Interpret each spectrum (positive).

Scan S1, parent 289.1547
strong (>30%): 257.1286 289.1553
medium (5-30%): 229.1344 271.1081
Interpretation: [M+H]+ of C16H20N2O3; best candidate, uncertain: COC(=O)c1ccc(C)cc1C1=NC(C)(C(C)C)C(=O)N1. (p = 0.62). RT 3.8 min.
Ranked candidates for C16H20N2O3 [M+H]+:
  COC(=O)c1ccc(C)cc1C1=NC(C)(C(C)C)C(=O)N1 (0.62)
  Imazamethabenz methyl (meta), COC(=O)c1cc(C)ccc1C1=NC(C)(C(C)C)C(=O)N1 (0.16)
  Rollipyrrole, C=CC1=C(C)C(=O)NC1(C=C1NC(=O)C(CC)=C1C)OC (0.06)
  CCC1=C(C)C(=O)NC1=Cc1[nH]c(C)c(C(=O)OC)c1C (0.04)
  something else (0.12)
Peaks:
  289.1553: C16H21N2O3+ precursor
  257.1286: C15H17N2O2+
  229.1344: C14H17N2O+

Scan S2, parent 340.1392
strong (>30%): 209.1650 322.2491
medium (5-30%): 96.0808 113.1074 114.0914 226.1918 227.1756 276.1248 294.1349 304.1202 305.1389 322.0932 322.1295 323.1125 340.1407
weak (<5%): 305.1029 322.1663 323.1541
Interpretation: The ion is C16H22NO7+. This scan alone may not settle the call. RT 3.8 min.

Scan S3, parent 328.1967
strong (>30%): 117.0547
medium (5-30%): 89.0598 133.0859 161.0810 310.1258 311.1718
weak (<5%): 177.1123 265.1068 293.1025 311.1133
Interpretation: [M+NH4]+ of C13H26O8; a weak lead is COC(=O)COCCOCCOCCOCCOCCO or something close to it. (p = 0.52). RT 3.8 min.
Ranked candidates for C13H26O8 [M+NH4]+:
  COC(=O)COCCOCCOCCOCCOCCO (0.24)
  something else (0.76)
Peaks:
  177.1123: C8H17O4+
  161.0810: C7H13O4+
  133.0859: C6H13O3+
  117.0547: C5H9O3+
  89.0598: C4H9O2+

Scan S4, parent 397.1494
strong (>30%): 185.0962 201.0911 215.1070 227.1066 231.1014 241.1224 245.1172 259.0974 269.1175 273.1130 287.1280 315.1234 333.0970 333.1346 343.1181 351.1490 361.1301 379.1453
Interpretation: Neutral losses: 3 H2O to 343.1181, CH2O2 + H2O to 333.1346. RT 3.8 min.

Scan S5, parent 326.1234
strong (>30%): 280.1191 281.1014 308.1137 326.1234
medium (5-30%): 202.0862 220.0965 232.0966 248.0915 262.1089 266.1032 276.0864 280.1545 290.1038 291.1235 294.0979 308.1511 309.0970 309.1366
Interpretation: C15H20NO7+; most likely C15H19NO7 as [M+H]+. No structure assigned. (p = 0.71). RT 3.9 min.
Peaks:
  326.1234: C15H20NO7+ precursor
  309.0970: C15H17O7+
  308.1137: C15H18NO6+
  294.0979: C14H16NO6+
  281.1014: C14H17O6+
  280.1191: C14H18NO5+
  276.0864: C14H14NO5+
  266.1032: C13H16NO5+
  248.0915: C13H14NO4+
  232.0966: C13H14NO3+
  220.0965: C12H14NO3+
  202.0862: C12H12NO2+

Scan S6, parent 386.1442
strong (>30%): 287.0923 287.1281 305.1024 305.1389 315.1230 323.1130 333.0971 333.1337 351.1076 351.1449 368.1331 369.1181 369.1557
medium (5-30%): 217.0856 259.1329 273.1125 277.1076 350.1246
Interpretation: The ion is C17H24NO9+. (p = 1.00). RT 3.9 min.
Peaks:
  369.1181: C17H21O9+
  368.1331: C17H22NO8+
  351.1076: C17H19O8+
  350.1246: C17H20NO7+
  333.0971: C17H17O7+
  323.1130: C16H19O7+
  305.1024: C16H17O6+
  287.0923: C16H15O5+
  277.1076: C15H17O5+
  273.1125: C16H17O4+
  259.1329: C16H19O3+
  217.0856: C13H13O3+

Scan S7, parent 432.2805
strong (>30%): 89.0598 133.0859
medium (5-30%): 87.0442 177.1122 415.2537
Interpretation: [M+NH4]+ of C18H38O10, probably Nonaethylene glycol, OCCOCCOCCOCCOCCOCCOCCOCCOCCO. (p = 0.88). RT 3.9 min.
Ranked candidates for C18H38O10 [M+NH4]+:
  Nonaethylene glycol, OCCOCCOCCOCCOCCOCCOCCOCCOCCO (0.88)
  something else (0.12)
Peaks:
  415.2537: C18H39O10+
  177.1122: C8H17O4+ from *CCOCCOCCOCCO
  133.0859: C6H13O3+ from *CCOCCOCCO
  89.0598: C4H9O2+ from *CCOCCO
  87.0442: C4H7O2+

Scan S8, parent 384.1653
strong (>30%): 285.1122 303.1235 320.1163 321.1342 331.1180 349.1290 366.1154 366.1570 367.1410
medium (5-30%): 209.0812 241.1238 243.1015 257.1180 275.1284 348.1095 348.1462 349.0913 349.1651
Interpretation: The ion is C18H26NO8+. This scan alone may not settle the call. (p = 0.91). RT 3.9 min.
Peaks:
  349.1290: C18H21O7+
  331.1180: C18H19O6+
  321.1342: C17H21O6+
  303.1235: C17H19O5+
  285.1122: C17H17O4+
  275.1284: C16H19O4+
  257.1180: C16H17O3+
  243.1015: C15H15O3+
  209.0812: C11H13O4+

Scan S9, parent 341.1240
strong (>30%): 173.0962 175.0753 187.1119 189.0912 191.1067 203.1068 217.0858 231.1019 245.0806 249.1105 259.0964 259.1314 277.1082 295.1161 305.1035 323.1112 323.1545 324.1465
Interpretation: C16H21O8+; most likely C16H20O8 as [M+H]+. No structure assigned. (p = 0.96). RT 3.9 min.
Peaks:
  259.0964: C15H15O4+
  245.0806: C14H13O4+
  231.1019: C14H15O3+
  217.0858: C13H13O3+
  203.1068: C13H15O2+
  191.1067: C12H15O2+
  189.0912: C12H13O2+
  187.1119: C13H15O+
  175.0753: C11H11O2+
  173.0962: C12H13O+

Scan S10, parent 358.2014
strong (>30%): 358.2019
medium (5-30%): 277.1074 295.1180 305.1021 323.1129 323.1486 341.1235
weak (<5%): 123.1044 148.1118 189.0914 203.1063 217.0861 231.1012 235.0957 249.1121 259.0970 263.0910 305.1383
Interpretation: The ion is C21H28NO4+. This scan alone may not settle the call. RT 4.0 min.

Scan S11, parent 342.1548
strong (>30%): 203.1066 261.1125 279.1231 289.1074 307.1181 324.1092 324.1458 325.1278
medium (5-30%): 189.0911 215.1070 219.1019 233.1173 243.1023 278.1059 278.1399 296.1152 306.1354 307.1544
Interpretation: Neutral losses: NH3 to 325.1278, H2O + NH3 to 307.1181, CH2O2 + H2O to 278.1399. RT 4.0 min.

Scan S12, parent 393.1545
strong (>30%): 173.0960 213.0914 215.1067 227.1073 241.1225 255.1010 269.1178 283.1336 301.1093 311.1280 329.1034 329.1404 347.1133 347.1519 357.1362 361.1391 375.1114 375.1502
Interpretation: Neutral losses: C2H6O to 347.1133, C6H12O6 to 213.0914. RT 4.0 min.

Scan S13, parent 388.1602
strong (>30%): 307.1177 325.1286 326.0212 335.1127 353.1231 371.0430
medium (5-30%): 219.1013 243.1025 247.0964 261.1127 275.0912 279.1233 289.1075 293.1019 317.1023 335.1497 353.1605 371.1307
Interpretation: C17H26NO9+; most likely C17H22O9 as [M+NH4]+. No structure assigned. (p = 0.96). RT 4.0 min.
Peaks:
  353.1231: C17H21O8+
  335.1127: C17H19O7+
  325.1286: C16H21O7+
  317.1023: C17H17O6+
  307.1177: C16H19O6+
  293.1019: C15H17O6+
  289.1075: C16H17O5+
  279.1233: C15H19O5+
  275.0912: C15H15O5+
  261.1127: C15H17O4+
  247.0964: C14H15O4+
  243.1025: C15H15O3+
  219.1013: C13H15O3+

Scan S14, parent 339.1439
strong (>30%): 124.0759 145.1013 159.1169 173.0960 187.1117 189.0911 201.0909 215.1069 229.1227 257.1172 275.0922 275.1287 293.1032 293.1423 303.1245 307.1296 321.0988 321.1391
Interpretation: Neutral losses: C2H6O to 293.1032, CH2O2 + H2O to 275.1287. Small ions: 159.1169 C12H15+, 145.1013 C11H13+, 124.0759 C7H10NO+. RT 4.0 min.

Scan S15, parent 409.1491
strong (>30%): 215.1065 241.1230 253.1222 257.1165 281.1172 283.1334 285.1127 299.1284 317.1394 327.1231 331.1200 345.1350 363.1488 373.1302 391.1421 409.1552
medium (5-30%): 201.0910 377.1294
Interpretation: No confident match or formula. RT 4.0 min.

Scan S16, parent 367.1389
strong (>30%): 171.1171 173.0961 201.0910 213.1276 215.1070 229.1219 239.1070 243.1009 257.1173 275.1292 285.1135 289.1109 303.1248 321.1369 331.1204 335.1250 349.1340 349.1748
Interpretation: Small ions: 171.1171 C13H15+. RT 4.0 min.

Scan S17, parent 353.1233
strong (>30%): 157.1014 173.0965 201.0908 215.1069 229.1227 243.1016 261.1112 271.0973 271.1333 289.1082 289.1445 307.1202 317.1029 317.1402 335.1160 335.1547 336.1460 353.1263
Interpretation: C17H21O8+; most likely C17H20O8 as [M+H]+. No structure assigned. (p = 0.89). RT 4.1 min.
Peaks:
  353.1263: C17H21O8+ precursor
  317.1029: C17H17O6+
  271.0973: C16H15O4+
  243.1016: C15H15O3+
  229.1227: C15H17O2+
  215.1069: C14H15O2+
  201.0908: C13H13O2+
  173.0965: C12H13O+
  157.1014: C12H13+

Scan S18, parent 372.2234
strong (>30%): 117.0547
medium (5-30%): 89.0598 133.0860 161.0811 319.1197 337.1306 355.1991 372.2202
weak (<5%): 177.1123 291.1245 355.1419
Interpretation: [M+NH4]+ of C15H30O9; a weak lead is COC(=O)COCCOCCOCCOCCOCCOCCO or something close to it. Class: Carboxylic acids and derivatives. (p = 0.52). RT 4.1 min.
Ranked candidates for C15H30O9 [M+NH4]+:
  COC(=O)COCCOCCOCCOCCOCCOCCO (0.17)
  O=C(O)CCOCCOCCOCCOCCOCCOCCO (0.04)
  something else (0.79)
Peaks:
  372.2202: C15H34NO9+ precursor
  177.1123: C8H17O4+
  161.0811: C7H13O4+
  133.0860: C6H13O3+
  117.0547: C5H9O3+
  89.0598: C4H9O2+

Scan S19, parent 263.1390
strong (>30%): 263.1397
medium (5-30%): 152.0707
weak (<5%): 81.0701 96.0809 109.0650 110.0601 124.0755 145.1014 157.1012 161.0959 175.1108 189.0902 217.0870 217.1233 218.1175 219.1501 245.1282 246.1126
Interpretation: The ion is C14H19N2O3+. This scan alone may not settle the call. (p = 0.94). RT 4.2 min.
Peaks:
  263.1397: C14H19N2O3+ precursor
  246.1126: C14H16NO3+
  245.1282: C14H17N2O2+
  219.1501: C13H19N2O+
  218.1175: C13H16NO2+
  217.0870: C13H13O3+
  189.0902: C12H13O2+
  161.0959: C11H13O+
  157.1012: C12H13+
  152.0707: C8H10NO2+
  145.1014: C11H13+
  124.0755: C7H10NO+
  110.0601: C6H8NO+
  109.0650: C7H9O+
  96.0809: C6H10N+
  81.0701: C6H9+

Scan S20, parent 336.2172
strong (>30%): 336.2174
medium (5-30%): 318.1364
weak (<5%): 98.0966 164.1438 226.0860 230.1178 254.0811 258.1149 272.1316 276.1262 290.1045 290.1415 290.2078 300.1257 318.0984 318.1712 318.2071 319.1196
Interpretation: The ion is C19H30NO4+. This scan alone may not settle the call. RT 4.3 min.

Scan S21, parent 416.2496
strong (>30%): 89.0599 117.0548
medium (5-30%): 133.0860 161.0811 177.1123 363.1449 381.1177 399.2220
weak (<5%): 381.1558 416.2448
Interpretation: [M+NH4]+ of C17H34O10; a weak lead is COC(=O)COCCOCCOCCOCCOCCOCCOCCO or something close to it. Class: Carboxylic acids and derivatives. (p = 0.52). RT 4.4 min.
Ranked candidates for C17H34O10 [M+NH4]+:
  COC(=O)COCCOCCOCCOCCOCCOCCOCCO (0.38)
  something else (0.62)
Peaks:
  416.2448: C17H38NO10+ precursor
  399.2220: C17H35O10+
  177.1123: C8H17O4+
  161.0811: C7H13O4+
  133.0860: C6H13O3+
  117.0548: C5H9O3+
  89.0599: C4H9O2+

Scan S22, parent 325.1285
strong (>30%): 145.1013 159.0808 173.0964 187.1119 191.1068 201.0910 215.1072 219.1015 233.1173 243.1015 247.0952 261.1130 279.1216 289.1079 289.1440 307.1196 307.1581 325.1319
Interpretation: Neutral losses: 2 H2O to 289.1079, CH2O2 + H2O to 261.1130. Small ions: 145.1013 C11H13+. RT 4.4 min.

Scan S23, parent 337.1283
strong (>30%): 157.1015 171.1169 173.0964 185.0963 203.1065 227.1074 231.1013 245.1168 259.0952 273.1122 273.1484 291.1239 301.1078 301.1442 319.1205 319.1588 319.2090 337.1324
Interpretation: Tentative composition C17H21O7+. (p = 0.67). RT 4.4 min.
Peaks:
  301.1078: C17H17O5+
  273.1122: C16H17O4+
  245.1168: C15H17O3+
  231.1013: C14H15O3+
  227.1074: C15H15O2+
  203.1065: C13H15O2+
  185.0963: C13H13O+
  173.0964: C12H13O+
  171.1169: C13H15+
  157.1015: C12H13+

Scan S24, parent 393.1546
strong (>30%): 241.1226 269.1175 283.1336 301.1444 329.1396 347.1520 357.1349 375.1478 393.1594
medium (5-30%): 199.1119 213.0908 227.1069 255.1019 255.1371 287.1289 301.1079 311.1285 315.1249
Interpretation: Neutral losses: CH2O2 + H2O to 329.1396, C6H12O6 to 213.0908. RT 4.5 min.

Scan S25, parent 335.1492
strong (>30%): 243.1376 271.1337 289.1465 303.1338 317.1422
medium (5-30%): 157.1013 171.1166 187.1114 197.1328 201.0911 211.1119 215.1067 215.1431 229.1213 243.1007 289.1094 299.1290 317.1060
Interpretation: Neutral losses: 2 H2O to 299.1290, CH2O2 + H2O to 271.1337. Small ions: 171.1166 C13H15+, 157.1013 C12H13+. RT 4.5 min.

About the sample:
Source given for the study: environmental samples
Mass spectrometer: Q Exactive
Extract: solid phase extraction (PPL), methanol
Material: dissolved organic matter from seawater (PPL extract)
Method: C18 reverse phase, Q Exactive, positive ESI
Project: Lab ETNP 2017 and 2018
